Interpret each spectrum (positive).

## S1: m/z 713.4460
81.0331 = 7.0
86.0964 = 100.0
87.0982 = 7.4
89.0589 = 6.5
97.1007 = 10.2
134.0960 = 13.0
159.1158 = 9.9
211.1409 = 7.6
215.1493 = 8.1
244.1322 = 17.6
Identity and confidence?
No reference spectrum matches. No confident formula. Fragments with one fitting formula: 159.1158 C12H15+, 134.0960 C9H12N+, 97.1007 C7H13+, 89.0589 C4H9O2+, 86.0964 C5H12N+. Possible markers: 86.0964 (leucine or isoleucine immonium). Elutes at 5.8 min.

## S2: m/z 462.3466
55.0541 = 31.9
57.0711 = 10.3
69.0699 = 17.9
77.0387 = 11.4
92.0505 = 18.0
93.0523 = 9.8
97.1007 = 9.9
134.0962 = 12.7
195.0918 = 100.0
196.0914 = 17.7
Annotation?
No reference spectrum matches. No confident formula. Fragments with one fitting formula: 134.0962 C9H12N+, 97.1007 C7H13+, 77.0387 C6H5+, 69.0699 C5H9+, 55.0541 C4H7+. Elutes at 5.7 min.

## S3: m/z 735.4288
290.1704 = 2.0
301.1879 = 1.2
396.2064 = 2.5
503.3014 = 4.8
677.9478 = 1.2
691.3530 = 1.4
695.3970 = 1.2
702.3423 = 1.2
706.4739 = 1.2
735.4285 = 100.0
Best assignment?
Ion formula probably C38H64NaO12+. Elutes at 5.7 min.

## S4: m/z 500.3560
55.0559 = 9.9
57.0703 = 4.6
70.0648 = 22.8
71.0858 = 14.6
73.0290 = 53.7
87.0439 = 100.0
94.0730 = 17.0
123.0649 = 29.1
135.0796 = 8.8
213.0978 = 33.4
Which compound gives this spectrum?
Composition C27H50NO7+; not identified further. A better scan would help confirm this. Elutes at 5.9 min.
Fragment ions: 213.0978 C7H17O7+; 135.0796 C9H11O+; 123.0649 C4H11O4+; 87.0439 C4H7O2+; 73.0290 C3H5O2+; 71.0858 C5H11+; 57.0703 C4H9+

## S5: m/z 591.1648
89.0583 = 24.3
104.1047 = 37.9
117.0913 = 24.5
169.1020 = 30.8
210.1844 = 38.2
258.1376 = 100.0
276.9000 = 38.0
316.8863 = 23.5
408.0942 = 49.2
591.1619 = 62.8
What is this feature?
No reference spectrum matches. No confident formula. Fragments with one fitting formula: 169.1020 C13H13+, 117.0913 C6H13O2+. Elutes at 5.8 min.

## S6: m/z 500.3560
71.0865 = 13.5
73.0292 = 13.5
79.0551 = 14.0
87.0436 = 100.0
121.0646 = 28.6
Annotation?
Ion C27H50NO7+, likely [M+NH4]+ of C27H46O7; structure open. Likely class: Phenol ethers. Elutes at 5.9 min.
Ranked candidates for C27H46O7 [M+NH4]+: CCCCCCCCCc1ccc(OCCOCCOCCOCCOCCOC(C)=O)cc1: 50%; other: 50%
Fragment ions: 121.0646 C8H9O+; 87.0436 C4H7O2+; 79.0551 C6H7+; 73.0292 C3H5O2+

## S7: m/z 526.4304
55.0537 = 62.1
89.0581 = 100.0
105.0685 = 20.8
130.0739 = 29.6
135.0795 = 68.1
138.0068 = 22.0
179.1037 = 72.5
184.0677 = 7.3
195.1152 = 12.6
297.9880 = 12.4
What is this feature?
Composition C27H60NO8+; not identified further. A better scan would help confirm this. Much of the strong signal is not assigned to this ion. Elutes at 5.6 min.

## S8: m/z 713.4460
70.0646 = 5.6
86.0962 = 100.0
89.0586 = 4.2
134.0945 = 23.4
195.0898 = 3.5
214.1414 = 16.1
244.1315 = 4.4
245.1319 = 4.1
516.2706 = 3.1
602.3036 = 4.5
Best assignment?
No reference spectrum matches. No confident formula. Fragments with one fitting formula: 86.0962 C5H12N+, 70.0646 C4H8N+. Possible markers: 86.0962 (leucine or isoleucine immonium). Elutes at 5.8 min.

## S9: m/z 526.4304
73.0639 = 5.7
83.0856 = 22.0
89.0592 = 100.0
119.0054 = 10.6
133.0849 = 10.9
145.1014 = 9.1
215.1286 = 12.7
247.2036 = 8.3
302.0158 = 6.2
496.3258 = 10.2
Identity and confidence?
Ion C27H60NO8+, likely [M+NH4]+ of C27H56O8; structure open. Likely class: Organooxygen compounds. A better scan would help confirm this. Elutes at 5.6 min.
Ranked candidates for C27H56O8 [M+NH4]+: CCCCCCCCCCCCCOCCOCCOCCOCCOCCOCCOCCO: 31%; CC(C)CCCCCCCCCCOCCOCCOCCOCCOCCOCCOCCO: 3%; other: 66%
Fragment ions: 215.1286 C11H19O4+; 145.1014 C11H13+; 83.0856 C6H11+; 73.0639 C4H9O+

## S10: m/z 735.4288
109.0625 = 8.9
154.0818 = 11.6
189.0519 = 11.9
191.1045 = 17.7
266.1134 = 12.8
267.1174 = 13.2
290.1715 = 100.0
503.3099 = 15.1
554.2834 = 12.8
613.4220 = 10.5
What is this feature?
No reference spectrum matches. No confident formula. Elutes at 5.7 min.

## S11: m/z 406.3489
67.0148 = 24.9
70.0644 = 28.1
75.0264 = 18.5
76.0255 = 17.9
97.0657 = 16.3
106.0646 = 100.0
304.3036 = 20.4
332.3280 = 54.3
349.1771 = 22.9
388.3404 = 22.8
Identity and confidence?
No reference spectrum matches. No confident formula. Fragments with one fitting formula: 106.0646 C7H8N+, 70.0644 C4H8N+. Possible markers: 70.0644 (proline immonium). Elutes at 5.6 min.

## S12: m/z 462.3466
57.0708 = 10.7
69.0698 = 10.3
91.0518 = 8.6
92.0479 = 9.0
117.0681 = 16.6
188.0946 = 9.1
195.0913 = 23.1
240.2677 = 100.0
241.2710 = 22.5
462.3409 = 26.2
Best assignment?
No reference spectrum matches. No confident formula. Fragments with one fitting formula: 69.0698 C5H9+. Elutes at 5.7 min.

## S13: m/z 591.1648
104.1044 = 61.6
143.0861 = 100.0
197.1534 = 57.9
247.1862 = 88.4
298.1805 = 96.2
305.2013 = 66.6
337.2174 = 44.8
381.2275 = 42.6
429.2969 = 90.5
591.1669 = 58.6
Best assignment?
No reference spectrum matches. No confident formula. Fragments with one fitting formula: 143.0861 C11H11+. Elutes at 5.8 min.

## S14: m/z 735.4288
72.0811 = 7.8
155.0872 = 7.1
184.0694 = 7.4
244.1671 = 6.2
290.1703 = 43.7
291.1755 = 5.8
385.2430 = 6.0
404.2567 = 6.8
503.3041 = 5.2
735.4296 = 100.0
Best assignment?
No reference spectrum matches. No confident formula. Fragments with one fitting formula: 72.0811 C4H10N+. Elutes at 5.7 min.

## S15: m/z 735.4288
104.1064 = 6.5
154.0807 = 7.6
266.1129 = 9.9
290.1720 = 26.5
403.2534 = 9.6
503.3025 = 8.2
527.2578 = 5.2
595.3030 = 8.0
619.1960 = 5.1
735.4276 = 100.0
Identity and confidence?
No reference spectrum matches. No confident formula. Fragments with one fitting formula: 104.1064 C5H14NO+. Possible markers: 104.1064 (choline). Elutes at 5.7 min.

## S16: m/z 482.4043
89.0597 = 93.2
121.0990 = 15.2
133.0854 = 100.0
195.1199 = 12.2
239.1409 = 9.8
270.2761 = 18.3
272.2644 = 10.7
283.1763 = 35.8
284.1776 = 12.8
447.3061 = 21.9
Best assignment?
Ion C25H56NO7+, likely [M+NH4]+ of C25H52O7; structure open. Likely class: Organooxygen compounds. A better scan would help confirm this. Elutes at 5.6 min.
Ranked candidates for C25H52O7 [M+NH4]+: CCCCCCCCCCCCCOCCOCCOCCOCCOCCOCCO: 25%; CCCCCCCCCCCC(C)OCCOCCOCCOCCOCCOCCO (in silico): 5%; other: 70%
Fragment ions: 283.1763 C12H27O7+

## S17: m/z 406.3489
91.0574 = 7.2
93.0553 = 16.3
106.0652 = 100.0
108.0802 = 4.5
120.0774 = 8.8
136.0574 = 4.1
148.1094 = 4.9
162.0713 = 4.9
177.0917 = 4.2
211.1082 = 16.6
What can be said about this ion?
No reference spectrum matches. Formula candidates: C29H44N+, score 0.14. Fragments with one fitting formula: 106.0652 C7H8N+, 93.0553 C3H9O3+. Elutes at 5.7 min.

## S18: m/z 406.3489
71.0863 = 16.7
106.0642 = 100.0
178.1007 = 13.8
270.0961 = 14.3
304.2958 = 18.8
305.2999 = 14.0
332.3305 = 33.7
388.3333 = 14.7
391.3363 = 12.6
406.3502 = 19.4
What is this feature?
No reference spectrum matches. Formula candidates: C29H44N+, score 0.25. Fragments with one fitting formula: 106.0642 C7H8N+, 71.0863 C5H11+. Elutes at 5.7 min.

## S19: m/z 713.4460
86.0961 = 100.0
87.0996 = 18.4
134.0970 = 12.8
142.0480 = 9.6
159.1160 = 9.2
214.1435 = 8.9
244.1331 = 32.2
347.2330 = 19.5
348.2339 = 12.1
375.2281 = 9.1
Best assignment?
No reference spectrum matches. No confident formula. Fragments with one fitting formula: 159.1160 C12H15+, 134.0970 C9H12N+, 86.0961 C5H12N+. Elutes at 5.7 min.

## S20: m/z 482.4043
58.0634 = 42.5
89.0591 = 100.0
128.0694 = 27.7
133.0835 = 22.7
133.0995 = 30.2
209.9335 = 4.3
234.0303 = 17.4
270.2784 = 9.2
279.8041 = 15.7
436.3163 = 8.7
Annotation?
Composition C25H56NO7+; not identified further. A better scan would help confirm this. Elutes at 5.6 min.

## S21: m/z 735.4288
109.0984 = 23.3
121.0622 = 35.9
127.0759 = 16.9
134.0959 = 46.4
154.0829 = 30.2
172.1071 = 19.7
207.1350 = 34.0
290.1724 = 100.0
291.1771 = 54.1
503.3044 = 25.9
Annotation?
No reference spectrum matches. No confident formula. Fragments with one fitting formula: 172.1071 C7H14N3O2+, 134.0959 C9H12N+, 127.0759 C7H11O2+. Elutes at 5.8 min.

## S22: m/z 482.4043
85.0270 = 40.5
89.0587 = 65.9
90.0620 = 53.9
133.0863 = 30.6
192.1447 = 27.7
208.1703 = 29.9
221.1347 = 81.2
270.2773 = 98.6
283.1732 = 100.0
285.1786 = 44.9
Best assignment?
Composition C25H56NO7+; not identified further. A better scan would help confirm this. Elutes at 5.6 min.

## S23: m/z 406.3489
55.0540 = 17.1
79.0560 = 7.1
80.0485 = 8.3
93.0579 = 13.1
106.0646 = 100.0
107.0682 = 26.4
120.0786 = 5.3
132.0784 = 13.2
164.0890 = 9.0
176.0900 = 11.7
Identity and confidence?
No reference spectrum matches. Formula candidates: C29H44N+, score 0.23. Fragments with one fitting formula: 106.0646 C7H8N+, 55.0540 C4H7+. Elutes at 5.6 min.

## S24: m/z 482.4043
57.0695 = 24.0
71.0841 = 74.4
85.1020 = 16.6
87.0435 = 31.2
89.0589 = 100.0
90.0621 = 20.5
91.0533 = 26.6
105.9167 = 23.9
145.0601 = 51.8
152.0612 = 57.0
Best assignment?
Composition C25H56NO7+; not identified further. A better scan would help confirm this. Elutes at 5.6 min.

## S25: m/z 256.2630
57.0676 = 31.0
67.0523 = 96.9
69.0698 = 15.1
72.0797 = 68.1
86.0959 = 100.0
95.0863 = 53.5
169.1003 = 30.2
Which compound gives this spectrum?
Ion C16H34NO+, likely [M+H]+ of C16H33NO; structure open. Elutes at 5.9 min.

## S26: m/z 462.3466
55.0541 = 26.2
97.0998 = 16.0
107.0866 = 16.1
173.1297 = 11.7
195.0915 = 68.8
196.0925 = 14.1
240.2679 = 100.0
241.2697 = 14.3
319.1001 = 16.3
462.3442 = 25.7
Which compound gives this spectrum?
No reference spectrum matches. No confident formula. Fragments with one fitting formula: 55.0541 C4H7+. Elutes at 5.7 min.

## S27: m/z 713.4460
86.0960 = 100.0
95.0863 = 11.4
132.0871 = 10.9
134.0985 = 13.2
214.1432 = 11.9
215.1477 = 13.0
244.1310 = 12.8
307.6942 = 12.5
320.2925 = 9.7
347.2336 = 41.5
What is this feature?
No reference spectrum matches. No confident formula. Fragments with one fitting formula: 95.0863 C7H11+, 86.0960 C5H12N+. Possible markers: 86.0960 (leucine or isoleucine immonium). Elutes at 5.8 min.

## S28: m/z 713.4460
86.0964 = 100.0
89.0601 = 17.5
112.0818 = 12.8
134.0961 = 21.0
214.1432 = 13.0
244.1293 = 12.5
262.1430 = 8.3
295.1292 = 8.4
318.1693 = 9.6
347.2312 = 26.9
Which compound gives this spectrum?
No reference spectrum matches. No confident formula. Fragments with one fitting formula: 134.0961 C9H12N+, 89.0601 C4H9O2+, 86.0964 C5H12N+. Possible markers: 89.0601 (polyethylene glycol unit). Elutes at 5.8 min.

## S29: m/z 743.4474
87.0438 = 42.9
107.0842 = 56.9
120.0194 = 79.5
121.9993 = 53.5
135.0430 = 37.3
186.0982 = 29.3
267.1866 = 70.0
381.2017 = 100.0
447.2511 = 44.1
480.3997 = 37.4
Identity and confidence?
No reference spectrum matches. No confident formula. Fragments with one fitting formula: 87.0438 C4H7O2+. Elutes at 5.7 min.

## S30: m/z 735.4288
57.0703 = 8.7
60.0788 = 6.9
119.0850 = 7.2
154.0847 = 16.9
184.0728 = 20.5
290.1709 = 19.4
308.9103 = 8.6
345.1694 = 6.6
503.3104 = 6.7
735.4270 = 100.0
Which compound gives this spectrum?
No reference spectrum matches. No confident formula. Fragments with one fitting formula: 119.0850 C9H11+, 57.0703 C4H9+. Elutes at 5.7 min.

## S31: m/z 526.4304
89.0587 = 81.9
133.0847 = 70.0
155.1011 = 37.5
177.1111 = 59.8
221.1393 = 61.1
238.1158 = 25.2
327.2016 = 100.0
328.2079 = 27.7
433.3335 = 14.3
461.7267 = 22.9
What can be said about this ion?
Ion C27H60NO8+, likely [M+NH4]+ of C27H56O8; structure open. A better scan would help confirm this. Elutes at 5.6 min.
Ranked candidates for C27H56O8 [M+NH4]+: CCCCCCCCCCCCCOCCOCCOCCOCCOCCOCCOCCO: 25%; other: 75%
Fragment ions: 327.2016 C14H31O8+

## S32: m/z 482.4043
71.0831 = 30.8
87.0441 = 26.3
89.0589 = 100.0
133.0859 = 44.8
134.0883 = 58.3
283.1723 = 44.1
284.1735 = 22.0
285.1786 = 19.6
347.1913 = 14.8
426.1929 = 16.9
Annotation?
Composition C25H56NO7+; not identified further. A better scan would help confirm this. Elutes at 5.7 min.

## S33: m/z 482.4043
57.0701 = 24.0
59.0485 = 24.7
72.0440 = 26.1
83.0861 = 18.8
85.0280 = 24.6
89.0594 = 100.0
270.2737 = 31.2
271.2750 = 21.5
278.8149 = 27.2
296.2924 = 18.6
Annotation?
Composition C25H56NO7+; not identified further. Likely class: Organooxygen compounds. A better scan would help confirm this. Elutes at 5.7 min.
Fragment ions: 85.0280 C4H5O2+; 83.0861 C6H11+; 59.0485 C3H7O+; 57.0701 C4H9+

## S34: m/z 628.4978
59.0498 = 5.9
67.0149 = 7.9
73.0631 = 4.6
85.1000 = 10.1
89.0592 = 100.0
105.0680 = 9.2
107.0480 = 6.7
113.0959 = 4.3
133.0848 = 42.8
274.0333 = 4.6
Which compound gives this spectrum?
Ion C32H70NO10+, likely [M+NH4]+ of C32H66O10; structure open. A better scan would help confirm this. Elutes at 5.9 min.
Ranked candidates for C32H66O10 [M+NH4]+: CCCCCCCCCCCCCCOCCOCCOCCOCCOCCOCCOCCOCCOCCO: 31%; CCCCCCCCCCCCOCC(CC)OCCOCCOCCOCCOCCOCCOCCOCCO: 5%; CCCCCCCCCCCCOCCCCOCCOCCOCCOCCOCCOCCOCCOCCO: 4%; CCCCCCCCOCCOCCOCCOCCOCCOCCOCCOCCOCCOCCCCCC: 3%; CCCCCCCOCCOCCOCCOCCOCCOCCOCCOCCOCCOCCCCCCC: 3%; other: 54%
Fragment ions: 113.0959 C7H13O+; 89.0592 C4H9O2+; 59.0498 C3H7O+

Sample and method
Organism or sample type: Tunicata
Mass spectrometer: 6545 Q-TOF LC/MS
Preparation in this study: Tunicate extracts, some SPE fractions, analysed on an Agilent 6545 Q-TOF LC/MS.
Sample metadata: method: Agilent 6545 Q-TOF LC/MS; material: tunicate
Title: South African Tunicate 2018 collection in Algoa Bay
